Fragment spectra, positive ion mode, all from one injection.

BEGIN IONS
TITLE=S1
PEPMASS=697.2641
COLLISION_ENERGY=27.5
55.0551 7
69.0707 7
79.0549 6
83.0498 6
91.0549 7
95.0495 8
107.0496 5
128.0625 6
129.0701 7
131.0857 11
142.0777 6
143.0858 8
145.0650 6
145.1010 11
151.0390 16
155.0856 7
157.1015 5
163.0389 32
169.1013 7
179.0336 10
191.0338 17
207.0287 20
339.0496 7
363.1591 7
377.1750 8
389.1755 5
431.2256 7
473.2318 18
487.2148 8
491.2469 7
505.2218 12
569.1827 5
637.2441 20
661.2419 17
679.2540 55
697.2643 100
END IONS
Neutral losses: H2O to 679.2540, C2H4O2 to 637.2441. Low-mass fragments fit 169.1013 C13H13+, 157.1015 C12H13+, 155.0856 C12H11+, 151.0390 C8H7O3+, 143.0858 C11H11+, 131.0857 C10H11+, 129.0701 C10H9+, 107.0496 C7H7O+, 95.0495 C6H7O+, 91.0549 C7H7+, 83.0498 C5H7O+, 79.0549 C6H7+.

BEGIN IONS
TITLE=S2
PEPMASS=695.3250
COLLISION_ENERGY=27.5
55.0187 1 C3H3O+
55.0552 1 C4H7+
57.0344 2 C3H5O+
61.0293 4 C2H5O2+
67.0551 2 C5H7+
69.0343 3 C4H5O+
73.0292 3 C3H5O2+
79.0548 3 C6H7+
81.0342 4 C5H5O+
81.0705 2 C6H9+
83.0498 1 C5H7O+
83.0861 1 C6H11+
85.0290 5 C4H5O2+
91.0396 3 C3H7O3+
91.0549 3 C7H7+
93.0704 2 C7H9+
95.0497 1 C6H7O+
95.0860 1 C7H11+
97.0289 4 C5H5O2+
97.0653 1 C6H9O+
99.0445 1 C5H7O2+
101.0240 1 C4H5O3+
105.0704 2 C8H9+
107.0492 1 C7H7O+
107.0857 1 C8H11+
119.0858 1 C9H11+
121.1013 1 C9H13+
127.0392 1 C6H7O3+
131.0857 1 C10H11+
133.1015 1 C10H13+
145.1015 1 C11H13+
163.1118 2 C11H15O+
243.0840 2 C9H16NaO6+
467.1891 7 C21H32NaO10+
469.2043 6 C21H34NaO10+
695.3229 100 C33H52NaO14+ precursor
END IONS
Ion formula probably C33H52NaO14+. (p = 0.56).

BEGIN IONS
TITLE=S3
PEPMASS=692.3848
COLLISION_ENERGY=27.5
55.0551 17 C4H7+
57.0344 17 C3H5O+
67.0550 24 C5H7+
69.0343 8 C4H5O+
69.0706 9 C5H9+
79.0549 25 C6H7+
81.0342 83 C5H5O+
81.0705 33 C6H9+
83.0498 21 C5H7O+
83.0862 29 C6H11+
85.0291 35 C4H5O2+
91.0548 38 C7H7+
93.0704 21 C7H9+
95.0497 36 C6H7O+
95.0861 13 C7H11+
97.0653 8 C6H9O+
105.0703 26 C8H9+
107.0495 10 C7H7O+
107.0859 12 C8H11+
111.0807 12 C7H11O+
119.0859 23 C9H11+
121.1014 13 C9H13+
129.0701 15 C10H9+
131.0857 15 C10H11+
133.1013 16 C10H13+
147.1168 21 C11H15+
149.0959 8 C10H13O+
157.1014 20 C12H13+
175.1117 20 C12H15O+
193.1224 60 C12H17O2+
211.1329 85 C12H19O3+
267.1591 38 C15H23O4+
285.1695 77 C15H25O5+
459.2737 31
477.2848 38
495.2951 100 C27H43O8+
END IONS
A weak lead: MGDG 24:4;O4, C33H54O14, [M+NH4]+. (p = 0.56).

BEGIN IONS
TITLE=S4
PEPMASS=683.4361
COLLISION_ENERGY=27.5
55.0551 25 C4H7+
57.0708 59 C4H9+
67.0551 55 C5H7+
69.0343 45 C4H5O+
69.0707 22 C5H9+
71.0864 43 C5H11+
79.0549 27 C6H7+
81.0342 79 C5H5O+
81.0706 56 C6H9+
83.0498 25 C5H7O+
83.0863 22 C6H11+
85.0291 19 C4H5O2+
85.1018 20 C6H13+
91.0547 18 C7H7+
93.0704 29 C7H9+
95.0861 44 C7H11+
97.0289 41 C5H5O2+
107.0496 14 C7H7O+
107.0860 21 C8H11+
109.0287 26 C6H5O2+
109.1016 24 C8H13+
111.0445 17 C6H7O2+
127.0393 32 C6H7O3+
135.1169 18 C10H15+
145.1013 21 C11H13+
153.1275 20 C10H17O+
163.1119 33 C11H15O+
173.0447 27 C7H9O5+
181.1224 18 C11H17O2+
191.1069 23 C12H15O2+
209.1174 44 C12H17O3+
227.1279 52 C12H19O4+
239.2370 17 C16H31O+
313.2726 26
353.1595 22 C18H25O7+
683.4377 100 C37H63O11+ precursor
END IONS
Ion formula probably C37H63O11+. (p = 0.78).

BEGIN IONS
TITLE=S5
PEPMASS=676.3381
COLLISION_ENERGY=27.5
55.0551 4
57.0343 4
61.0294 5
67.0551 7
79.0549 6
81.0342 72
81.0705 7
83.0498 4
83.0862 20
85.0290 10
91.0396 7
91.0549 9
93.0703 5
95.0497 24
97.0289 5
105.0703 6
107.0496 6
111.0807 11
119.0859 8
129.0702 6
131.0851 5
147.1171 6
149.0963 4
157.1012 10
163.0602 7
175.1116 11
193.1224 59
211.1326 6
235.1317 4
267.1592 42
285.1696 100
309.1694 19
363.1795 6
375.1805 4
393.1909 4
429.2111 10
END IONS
Ranked ion formulas (unconfirmed): C41H46N3O6+ 0.14. Low-mass fragments fit 157.1012 C12H13+, 147.1171 C11H15+, 129.0702 C10H9+, 119.0859 C9H11+, 111.0807 C7H11O+, 107.0496 C7H7O+, 105.0703 C8H9+, 97.0289 C5H5O2+, 95.0497 C6H7O+, 93.0703 C7H9+, 91.0549 C7H7+, 91.0396 C3H7O3+, 85.0290 C4H5O2+, 83.0862 C6H11+, 81.0705 C6H9+, 81.0342 C5H5O+, 79.0549 C6H7+.

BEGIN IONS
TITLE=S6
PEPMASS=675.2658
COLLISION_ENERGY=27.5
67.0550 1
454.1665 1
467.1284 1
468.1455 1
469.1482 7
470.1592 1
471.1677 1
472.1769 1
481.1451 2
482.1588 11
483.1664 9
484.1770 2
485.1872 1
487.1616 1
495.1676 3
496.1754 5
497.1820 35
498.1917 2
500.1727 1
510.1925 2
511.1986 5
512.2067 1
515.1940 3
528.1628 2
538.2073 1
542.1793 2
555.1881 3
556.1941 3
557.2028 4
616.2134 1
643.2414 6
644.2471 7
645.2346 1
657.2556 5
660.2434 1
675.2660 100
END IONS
Ranked ion formulas (unconfirmed): C35H39N4O10+ 0.44. Neutral losses: H2O to 657.2556, CH4O to 643.2414.

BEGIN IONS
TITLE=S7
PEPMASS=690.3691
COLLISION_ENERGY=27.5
55.0551 13 C4H7+
57.0343 10 C3H5O+
67.0550 21 C5H7+
79.0549 27 C6H7+
81.0341 37 C5H5O+
81.0705 25 C6H9+
83.0498 11 C5H7O+
83.0861 18 C6H11+
85.0290 20 C4H5O2+
91.0547 19 C7H7+
93.0704 32 C7H9+
95.0496 19 C6H7O+
95.0860 28 C7H11+
97.0653 8 C6H9O+
105.0702 15 C8H9+
107.0495 11 C7H7O+
107.0859 22 C8H11+
117.0701 8 C9H9+
119.0858 18 C9H11+
121.1015 14 C9H13+
131.0856 7 C10H11+
133.1012 9 C10H13+
135.1168 31 C10H15+
145.1012 21 C11H13+
147.1168 9 C11H15+
157.1014 8 C12H13+
163.1117 43 C11H15O+
175.1117 9 C12H15O+
193.1224 25 C12H17O2+
211.1327 35 C12H19O3+
227.1277 50 C12H19O4+
267.1592 29 C15H23O4+
283.1539 61 C15H23O5+
285.1695 52 C15H25O5+
475.2697 28
493.2794 100 C27H41O8+
END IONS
A weak lead: MGDG 24:5;O4, C33H52O14, [M+NH4]+. (p = 0.52).

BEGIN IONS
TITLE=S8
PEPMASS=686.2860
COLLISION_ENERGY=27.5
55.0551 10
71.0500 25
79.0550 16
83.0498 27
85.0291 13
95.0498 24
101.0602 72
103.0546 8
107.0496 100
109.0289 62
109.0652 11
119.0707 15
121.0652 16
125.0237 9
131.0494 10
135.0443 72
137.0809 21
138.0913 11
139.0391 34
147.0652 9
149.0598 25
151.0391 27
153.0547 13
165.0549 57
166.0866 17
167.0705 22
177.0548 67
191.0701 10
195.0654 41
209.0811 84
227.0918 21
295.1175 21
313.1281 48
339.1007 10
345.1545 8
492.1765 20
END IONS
Low-mass fragments fit 153.0547 C8H9O3+, 139.0391 C7H7O3+, 138.0913 C8H12NO+, 137.0809 C5H13O4+, 125.0237 C6H5O3+, 121.0652 C8H9O+, 119.0707 C5H11O3+, 109.0652 C7H9O+, 109.0289 C6H5O2+, 107.0496 C7H7O+, 103.0546 C8H7+, 101.0602 C5H9O2+, 95.0498 C6H7O+, 85.0291 C4H5O2+, 83.0498 C5H7O+.

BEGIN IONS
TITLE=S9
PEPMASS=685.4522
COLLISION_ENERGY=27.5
55.0551 40 C4H7+
57.0344 22 C3H5O+
57.0707 58 C4H9+
67.0551 49 C5H7+
69.0342 24 C4H5O+
69.0706 15 C5H9+
71.0863 40 C5H11+
79.0550 23 C6H7+
81.0342 100 C5H5O+
81.0704 52 C6H9+
83.0498 93 C5H7O+
83.0863 28 C6H11+
85.0290 23 C4H5O2+
85.1019 23 C6H13+
91.0550 26 C7H7+
93.0705 19 C7H9+
95.0495 24 C6H7O+
95.0861 35 C7H11+
97.0290 17 C5H5O2+
105.0704 20 C8H9+
109.1015 17 C8H13+
111.0444 29 C6H7O2+
119.0859 17 C9H11+
129.0548 41 C6H9O3+
129.0701 14 C10H9+
147.1169 20 C11H15+
175.1119 14 C12H15O+
193.1226 37 C12H17O2+
211.1330 65 C12H19O3+
227.1284 18 C12H19O4+
267.1597 16 C15H23O4+
285.1707 14 C15H25O5+
313.2732 72
429.2084 16
523.3988 97
667.4402 26
END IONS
Ion formula probably C37H65O11+. (p = 0.63).

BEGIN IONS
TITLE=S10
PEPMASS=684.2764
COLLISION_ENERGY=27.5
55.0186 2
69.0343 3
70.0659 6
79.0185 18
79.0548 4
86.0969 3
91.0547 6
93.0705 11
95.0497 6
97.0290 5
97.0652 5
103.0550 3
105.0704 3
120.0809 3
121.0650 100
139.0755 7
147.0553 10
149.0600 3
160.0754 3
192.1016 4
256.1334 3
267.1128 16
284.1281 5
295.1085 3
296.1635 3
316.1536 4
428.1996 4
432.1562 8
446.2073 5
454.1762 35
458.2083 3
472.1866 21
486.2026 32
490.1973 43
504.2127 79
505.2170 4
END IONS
Low-mass fragments fit 147.0553 C8H7N2O+, 121.0650 C8H9O+, 97.0290 C5H5O2+, 95.0497 C6H7O+, 93.0705 C7H9+, 91.0547 C7H7+.

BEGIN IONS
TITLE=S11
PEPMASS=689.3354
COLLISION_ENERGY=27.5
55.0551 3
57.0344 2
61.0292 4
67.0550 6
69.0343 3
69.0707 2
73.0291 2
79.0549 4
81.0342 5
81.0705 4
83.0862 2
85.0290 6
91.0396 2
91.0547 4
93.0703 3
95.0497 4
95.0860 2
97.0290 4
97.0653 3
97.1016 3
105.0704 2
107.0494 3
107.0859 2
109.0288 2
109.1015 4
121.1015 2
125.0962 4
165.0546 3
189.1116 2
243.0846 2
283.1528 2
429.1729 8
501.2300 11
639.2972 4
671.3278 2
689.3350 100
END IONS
Neutral losses: H2O to 671.3278. Low-mass fragments fit 125.0962 C8H13O+, 121.1015 C9H13+, 109.1015 C8H13+, 109.0288 C6H5O2+, 107.0859 C8H11+, 107.0494 C7H7O+, 105.0704 C8H9+, 97.1016 C7H13+, 97.0653 C6H9O+, 97.0290 C5H5O2+, 95.0860 C7H11+, 95.0497 C6H7O+, 93.0703 C7H9+, 91.0547 C7H7+, 91.0396 C3H7O3+, 85.0290 C4H5O2+, 81.0705 C6H9+, 81.0342 C5H5O+, 79.0549 C6H7+. Possible markers: 91.0547 (benzyl or tropylium).

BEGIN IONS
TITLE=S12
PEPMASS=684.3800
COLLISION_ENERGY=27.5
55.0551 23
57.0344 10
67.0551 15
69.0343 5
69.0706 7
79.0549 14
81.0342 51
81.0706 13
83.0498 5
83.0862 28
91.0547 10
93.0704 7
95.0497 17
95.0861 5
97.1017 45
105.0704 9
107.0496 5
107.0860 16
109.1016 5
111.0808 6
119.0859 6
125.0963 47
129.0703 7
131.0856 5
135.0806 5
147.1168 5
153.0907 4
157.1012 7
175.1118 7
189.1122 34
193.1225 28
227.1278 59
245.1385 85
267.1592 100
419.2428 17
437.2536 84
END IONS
Low-mass fragments fit 157.1012 C12H13+, 147.1168 C11H15+, 131.0856 C10H11+, 129.0703 C10H9+, 125.0963 C8H13O+, 119.0859 C9H11+, 111.0808 C7H11O+, 107.0860 C8H11+, 105.0704 C8H9+, 97.1017 C7H13+, 95.0497 C6H7O+, 93.0704 C7H9+, 91.0547 C7H7+, 83.0862 C6H11+, 83.0498 C5H7O+, 81.0342 C5H5O+, 79.0549 C6H7+.

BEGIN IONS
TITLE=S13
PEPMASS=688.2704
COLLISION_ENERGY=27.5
85.0291 5 C4H5O2+
94.0658 4 C6H8N+
96.0814 8 C6H10N+
107.0497 4
108.0449 10 C6H6NO+
108.0811 7 C7H10N+
110.0967 6 C7H12N+
120.0811 6 C8H10N+
122.0604 7 C7H8NO+
124.0759 27 C7H10NO+
136.0757 8 C8H10NO+
138.0915 13 C8H12NO+
144.0444 4 C9H6NO+
146.0602 11 C9H8NO+
148.0753 4 C9H10NO+
152.0707 5 C8H10NO2+
166.0865 15 C9H12NO2+
168.0656 13 C8H10NO3+
172.0393 21 C10H6NO2+
174.0552 8 C10H8NO2+
190.0499 38 C10H8NO3+
204.0656 22 C11H10NO3+
206.0813 9 C11H12NO3+
279.1132 7 C17H15N2O2+
297.1234 14 C17H17N2O3+
307.1076 6 C18H15N2O3+
313.1182 4
323.1026 6 C18H15N2O4+
325.1183 54 C18H17N2O4+
341.1131 5 C18H17N2O5+
343.1290 12 C18H19N2O5+
373.1388 7
494.1921 100 C26H28N3O7+
508.2093 5 C27H30N3O7+
512.2033 9 C26H30N3O8+
526.2178 15 C24H34N2O11+•
END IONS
Ion formula probably C33H42N3O13+. (p = 0.72).

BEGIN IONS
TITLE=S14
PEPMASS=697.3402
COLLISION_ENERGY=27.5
55.0552 1 C4H7+
57.0344 1 C3H5O+
61.0293 4 C2H5O2+
67.0550 2 C5H7+
69.0342 2 C4H5O+
71.0499 1 C4H7O+
73.0291 2 C3H5O2+
79.0549 2 C6H7+
81.0342 4 C5H5O+
81.0705 2 C6H9+
83.0497 1 C5H7O+
83.0862 1 C6H11+
85.0291 6 C4H5O2+
91.0396 2 C3H7O3+
91.0546 3 C7H7+
93.0704 2 C7H9+
95.0497 2 C6H7O+
95.0860 1 C7H11+
97.0289 3 C5H5O2+
99.0446 1 C5H7O2+
101.0236 1 C4H5O3+
105.0701 2 C8H9+
119.0857 2 C9H11+
127.0391 1 C6H7O3+
129.0700 1 C10H9+
131.0853 1 C10H11+
133.1013 1 C10H13+
147.1166 1 C11H15+
157.1013 1 C12H13+
175.1117 1 C12H15O+
193.1222 2 C12H17O2+
211.1326 1 C12H19O3+
243.0845 2 C9H16NaO6+
251.1250 2
469.2046 11 C21H34NaO10+
697.3396 100 C33H54NaO14+ precursor
END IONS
A weak lead: MGDG 24:4;O4, C33H54O14, [M+Na]+. (p = 0.52).

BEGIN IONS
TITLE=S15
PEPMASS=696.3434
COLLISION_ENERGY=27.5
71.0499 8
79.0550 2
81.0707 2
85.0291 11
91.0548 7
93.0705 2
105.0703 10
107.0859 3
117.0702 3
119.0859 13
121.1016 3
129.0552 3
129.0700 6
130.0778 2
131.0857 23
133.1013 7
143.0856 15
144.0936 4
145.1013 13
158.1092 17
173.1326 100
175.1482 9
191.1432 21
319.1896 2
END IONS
Ranked ion formulas (unconfirmed): C31H54NO16+ 0.78. The first would be C31H50O16 as [M+NH4]+. Assuming C31H54NO16+: peaks explained: 191.1432 C13H19O+, 175.1482 C13H19+, 173.1326 C13H17+, 145.1013 C11H13+, 143.0856 C11H11+, 133.1013 C10H13+, 131.0857 C10H11+, 129.0700 C10H9+, 119.0859 C9H11+, 105.0703 C8H9+, 91.0548 C7H7+, 85.0291 C4H5O2+, 71.0499 C4H7O+.

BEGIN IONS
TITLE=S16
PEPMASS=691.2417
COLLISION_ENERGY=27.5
55.0551 1
57.0342 1 C3H5O+
61.0292 1 C2H5O2+
69.0343 4 C4H5O+
70.0660 1
71.0499 1 C4H7O+
73.0291 1
81.0342 2 C5H5O+
83.0499 2 C5H7O+
84.0815 1
85.0290 9 C4H5O2+
87.0449 1 C4H7O2+
97.0290 3 C5H5O2+
99.0444 1 C5H7O2+
101.0602 6 C5H9O2+
107.0498 2 C7H7O+
109.0288 2 C6H5O2+
127.0393 2 C6H7O3+
145.0497 1
165.0550 1 C9H9O3+
185.0422 1
201.0372 1 C6H10NaO6+
245.0633 1
273.0956 1
287.1098 3
303.1030 2 C20H15O3+
321.1150 1
331.0998 23 C12H20NaO9+
345.1156 2 C13H22NaO9+
347.1307 4
427.1216 1 C17H24NaO11+
459.1473 27 C18H28NaO12+
497.1596 2
511.1784 1
529.1893 9 C22H34NaO13+
691.2408 100 C28H44NaO18+ precursor
END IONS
Ion formula probably C28H44NaO18+. (p = 0.80).

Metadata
Source given for the study: Hydrangea macrophylla
Instrument: Q Exactive
Dataset: Reference metabolome of Hydrangea macrophylla, several tissues, redundant spectra removed
